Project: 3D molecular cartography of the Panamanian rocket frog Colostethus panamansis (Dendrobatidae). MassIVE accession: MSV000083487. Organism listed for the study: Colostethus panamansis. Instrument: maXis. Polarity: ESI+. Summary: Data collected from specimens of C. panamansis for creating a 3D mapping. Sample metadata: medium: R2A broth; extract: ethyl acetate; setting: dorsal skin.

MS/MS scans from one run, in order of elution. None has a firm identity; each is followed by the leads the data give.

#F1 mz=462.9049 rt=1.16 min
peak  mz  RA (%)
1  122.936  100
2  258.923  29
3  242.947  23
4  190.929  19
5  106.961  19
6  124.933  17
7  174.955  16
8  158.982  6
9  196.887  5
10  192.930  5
Likely inorganic or metal-containing ion. (p = 0.80)

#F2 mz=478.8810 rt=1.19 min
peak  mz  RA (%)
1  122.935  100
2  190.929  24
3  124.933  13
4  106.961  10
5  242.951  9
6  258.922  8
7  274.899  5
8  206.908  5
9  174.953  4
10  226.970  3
Likely inorganic or metal-containing ion. (p = 0.80)

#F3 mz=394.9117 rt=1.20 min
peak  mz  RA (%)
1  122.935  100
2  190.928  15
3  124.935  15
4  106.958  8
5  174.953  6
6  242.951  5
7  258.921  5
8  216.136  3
Likely inorganic or metal-containing ion. (p = 0.80)

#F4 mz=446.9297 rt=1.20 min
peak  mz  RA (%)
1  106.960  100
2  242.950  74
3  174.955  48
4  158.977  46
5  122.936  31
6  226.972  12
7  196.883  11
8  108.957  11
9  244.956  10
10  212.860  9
Likely inorganic or metal-containing ion. (p = 0.80)

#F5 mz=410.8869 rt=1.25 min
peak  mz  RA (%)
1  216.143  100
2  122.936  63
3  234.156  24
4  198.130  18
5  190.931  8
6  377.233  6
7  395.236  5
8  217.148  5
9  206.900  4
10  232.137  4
Likely inorganic or metal-containing ion. A better scan would help confirm this. (p = 0.77)

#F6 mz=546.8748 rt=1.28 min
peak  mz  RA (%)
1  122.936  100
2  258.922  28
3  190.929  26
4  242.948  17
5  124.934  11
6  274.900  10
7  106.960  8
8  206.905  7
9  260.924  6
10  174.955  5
Likely inorganic or metal-containing ion. (p = 0.80)

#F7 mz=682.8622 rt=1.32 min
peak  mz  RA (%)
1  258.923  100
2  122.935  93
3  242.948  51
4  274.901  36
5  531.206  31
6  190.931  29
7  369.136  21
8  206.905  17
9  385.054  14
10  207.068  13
Likely inorganic or metal-containing ion. (p = 0.80)

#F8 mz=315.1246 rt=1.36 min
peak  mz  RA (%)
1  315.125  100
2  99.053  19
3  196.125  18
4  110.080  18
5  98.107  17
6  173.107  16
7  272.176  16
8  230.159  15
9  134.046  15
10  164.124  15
Ion formula probably C18H19O5+. A better scan would help confirm this. Some main peaks are unassigned, so the spectrum may be mixed.

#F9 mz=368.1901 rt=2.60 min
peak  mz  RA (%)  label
1  350.176  100  C22H24NO3+ (H2O lost)
2  332.166  95  C22H22NO2+ (2 H2O lost)
3  188.107  65  C12H14NO+
4  244.139  45
5  234.118  40
6  283.121  37
7  216.143  32
8  194.062  28  C13H8NO+
9  216.108  25
10  169.077  23
Ion formula probably C22H26NO4+. A better scan would help confirm this. (p = 0.67)

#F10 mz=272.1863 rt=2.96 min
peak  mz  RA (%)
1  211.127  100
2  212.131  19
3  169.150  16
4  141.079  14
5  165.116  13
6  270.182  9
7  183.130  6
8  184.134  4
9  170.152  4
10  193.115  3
Ion formula probably C14H26NO4+. Some main peaks are unassigned, so the spectrum may be mixed.

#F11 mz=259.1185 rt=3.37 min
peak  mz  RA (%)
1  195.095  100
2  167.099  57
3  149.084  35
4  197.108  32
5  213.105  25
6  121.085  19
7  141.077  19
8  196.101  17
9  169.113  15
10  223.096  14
Ion formula probably C12H19O6+. A better scan would help confirm this. Some main peaks are unassigned, so the spectrum may be mixed.

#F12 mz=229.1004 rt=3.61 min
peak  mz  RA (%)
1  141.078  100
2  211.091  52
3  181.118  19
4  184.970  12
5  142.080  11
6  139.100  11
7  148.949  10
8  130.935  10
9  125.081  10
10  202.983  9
Neutral losses: H2O to 211.091. Formula candidates: C10H17N2O2S+ 0.42.

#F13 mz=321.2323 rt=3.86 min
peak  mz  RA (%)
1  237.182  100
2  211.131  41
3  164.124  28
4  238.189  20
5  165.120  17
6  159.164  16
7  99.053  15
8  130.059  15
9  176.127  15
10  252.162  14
No confident match or formula.

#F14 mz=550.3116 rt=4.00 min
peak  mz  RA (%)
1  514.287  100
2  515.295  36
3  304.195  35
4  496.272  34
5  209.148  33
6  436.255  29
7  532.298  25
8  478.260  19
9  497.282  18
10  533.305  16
Neutral losses: H2O to 532.298, 2 H2O to 514.287.

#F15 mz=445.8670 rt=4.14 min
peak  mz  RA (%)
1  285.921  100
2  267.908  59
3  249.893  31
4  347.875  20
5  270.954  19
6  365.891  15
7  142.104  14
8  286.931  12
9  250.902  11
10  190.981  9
Likely inorganic or metal-containing ion. A better scan would help confirm this. (p = 0.72)

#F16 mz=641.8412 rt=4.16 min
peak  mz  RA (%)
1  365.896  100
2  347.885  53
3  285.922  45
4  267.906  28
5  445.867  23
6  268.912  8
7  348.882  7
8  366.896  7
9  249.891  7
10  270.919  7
Likely inorganic or metal-containing ion. (p = 0.80)

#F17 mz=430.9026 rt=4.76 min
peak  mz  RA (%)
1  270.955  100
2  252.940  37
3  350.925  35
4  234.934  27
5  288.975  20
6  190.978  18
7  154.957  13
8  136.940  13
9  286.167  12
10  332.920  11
Likely inorganic or metal-containing ion. A better scan would help confirm this. (p = 0.51)

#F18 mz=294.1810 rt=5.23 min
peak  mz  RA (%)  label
1  230.160  100
2  258.160  55  C15H20N3O+ (2 H2O lost)
3  276.172  40  C15H22N3O2+ (H2O lost)
4  144.116  30
5  212.147  23
6  161.082  22
7  231.165  20
8  213.152  15
9  259.162  15
10  98.108  14
Ion formula probably C15H24N3O3+. (p = 0.59)

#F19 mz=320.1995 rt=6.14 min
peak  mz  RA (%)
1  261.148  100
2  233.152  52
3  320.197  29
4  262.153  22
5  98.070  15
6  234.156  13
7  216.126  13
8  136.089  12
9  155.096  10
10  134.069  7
Formula candidates: C17H26N3O3+ 0.26.

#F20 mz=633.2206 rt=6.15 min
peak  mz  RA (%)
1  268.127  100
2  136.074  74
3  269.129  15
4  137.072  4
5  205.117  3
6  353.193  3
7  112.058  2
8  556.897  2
No annotation.

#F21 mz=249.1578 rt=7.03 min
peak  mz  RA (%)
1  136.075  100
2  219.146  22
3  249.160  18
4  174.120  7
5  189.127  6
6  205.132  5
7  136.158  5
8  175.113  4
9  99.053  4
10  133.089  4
Neutral losses: CH2O to 219.146. Formula candidates: C14H21N2O2+ 0.38.

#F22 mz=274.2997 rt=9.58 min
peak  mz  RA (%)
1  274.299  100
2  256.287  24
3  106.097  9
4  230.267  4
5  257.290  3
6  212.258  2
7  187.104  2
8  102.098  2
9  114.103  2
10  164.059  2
No confident match or formula.

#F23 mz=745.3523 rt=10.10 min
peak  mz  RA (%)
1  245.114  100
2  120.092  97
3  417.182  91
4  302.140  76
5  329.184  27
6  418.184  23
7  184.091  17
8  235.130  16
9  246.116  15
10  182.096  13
No annotation.

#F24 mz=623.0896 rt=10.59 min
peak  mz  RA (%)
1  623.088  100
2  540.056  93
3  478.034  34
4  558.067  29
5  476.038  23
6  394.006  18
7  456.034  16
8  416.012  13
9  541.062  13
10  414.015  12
Formula candidates: C18H29N2O18P2+ 0.13.

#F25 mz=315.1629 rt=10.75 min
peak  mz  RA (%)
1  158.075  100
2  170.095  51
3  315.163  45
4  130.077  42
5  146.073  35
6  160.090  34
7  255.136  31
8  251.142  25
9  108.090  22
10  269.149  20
Unassigned.

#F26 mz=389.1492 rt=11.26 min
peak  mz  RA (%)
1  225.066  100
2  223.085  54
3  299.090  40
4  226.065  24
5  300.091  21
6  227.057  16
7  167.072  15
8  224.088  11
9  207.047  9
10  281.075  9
Likely metal adduct ion. (p = 0.56)

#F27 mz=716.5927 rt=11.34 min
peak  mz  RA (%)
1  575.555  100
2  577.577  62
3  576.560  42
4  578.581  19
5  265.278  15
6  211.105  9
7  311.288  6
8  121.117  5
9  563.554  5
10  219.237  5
Formula candidates: C41H83NO6P+ 0.29.

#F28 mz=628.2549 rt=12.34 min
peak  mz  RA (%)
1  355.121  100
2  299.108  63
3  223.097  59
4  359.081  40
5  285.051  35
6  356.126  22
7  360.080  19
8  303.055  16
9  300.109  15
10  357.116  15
Likely siloxane background ion. A better scan would help confirm this. (p = 0.57)

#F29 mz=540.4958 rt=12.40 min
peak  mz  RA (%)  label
1  282.319  100  C19H40N+
2  283.323  46
3  133.108  20
4  281.336  12
5  177.137  11
6  107.069  10  C4H11O3+
7  327.243  10
8  181.112  8
9  137.112  8
10  245.150  7
Ion formula probably C33H66NO4+. A better scan would help confirm this. (p = 0.62)

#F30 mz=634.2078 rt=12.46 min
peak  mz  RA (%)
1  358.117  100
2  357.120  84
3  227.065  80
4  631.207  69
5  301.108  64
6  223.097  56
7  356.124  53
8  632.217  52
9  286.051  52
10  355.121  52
Formula candidates: C37H32NO9+ 0.08.

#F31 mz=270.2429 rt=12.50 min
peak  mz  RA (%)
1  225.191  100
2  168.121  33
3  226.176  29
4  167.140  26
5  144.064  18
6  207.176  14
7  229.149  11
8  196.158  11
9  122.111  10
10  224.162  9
Ion formula probably C16H32NO2+. Some main peaks are unassigned, so the spectrum may be mixed.

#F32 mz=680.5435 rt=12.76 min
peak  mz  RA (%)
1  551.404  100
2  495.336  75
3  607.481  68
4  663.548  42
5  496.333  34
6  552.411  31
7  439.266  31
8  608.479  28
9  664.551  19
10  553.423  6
Formula candidates: C35H74N3O9+ 0.11.

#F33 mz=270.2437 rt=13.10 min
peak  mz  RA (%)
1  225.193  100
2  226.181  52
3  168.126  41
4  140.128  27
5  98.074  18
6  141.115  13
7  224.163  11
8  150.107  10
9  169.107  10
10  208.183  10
Ion formula probably C16H32NO2+. Some main peaks are unassigned, so the spectrum may be mixed.

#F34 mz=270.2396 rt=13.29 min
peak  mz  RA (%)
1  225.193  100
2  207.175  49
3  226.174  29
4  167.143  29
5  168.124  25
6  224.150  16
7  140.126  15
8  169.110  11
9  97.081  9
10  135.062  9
Ion formula probably C16H32NO2+. A better scan would help confirm this. Some main peaks are unassigned, so the spectrum may be mixed.
